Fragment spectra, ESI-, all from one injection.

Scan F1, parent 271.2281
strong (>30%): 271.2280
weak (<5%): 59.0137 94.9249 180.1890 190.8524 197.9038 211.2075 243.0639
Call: The ion is C16H31O3-. CE 27.5.

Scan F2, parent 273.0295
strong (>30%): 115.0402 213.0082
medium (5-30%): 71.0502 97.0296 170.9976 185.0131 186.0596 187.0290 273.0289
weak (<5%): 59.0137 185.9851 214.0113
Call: Neutral losses: C2H4O2 to 213.0082. Fragments with one fitting formula: 115.0402 C5H7O3-, 97.0296 C5H5O2-, 71.0502 C4H7O-. CE 27.5.

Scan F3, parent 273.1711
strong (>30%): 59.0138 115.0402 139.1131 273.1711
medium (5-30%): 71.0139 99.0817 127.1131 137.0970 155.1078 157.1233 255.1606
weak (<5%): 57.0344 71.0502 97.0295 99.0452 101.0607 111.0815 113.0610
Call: A weak lead: FA 14:1;O3, C14H26O5, [M-H]-. Confidence 0.65. CE 27.5.
Peaks:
  57.0344: C3H5O-
  59.0138: C2H3O2-
  71.0139: C3H3O2-
  71.0502: C4H7O-
  97.0295: C5H5O2-
  99.0452: C5H7O2-
  99.0817: C6H11O-
  101.0607: C5H9O2-
  111.0815: C7H11O-
  113.0610: C6H9O2-
  115.0402: C5H7O3-
  127.1131: C8H15O-
  137.0970: C9H13O-
  139.1131: C9H15O-
  155.1078: C9H15O2-
  157.1233: C9H17O2-
  255.1606: C14H23O4- loss of H2O
  273.1711: precursor

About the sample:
Species named by the depositors: Clematis chinensis
Mass spectrometer: Q Exactive
Dataset: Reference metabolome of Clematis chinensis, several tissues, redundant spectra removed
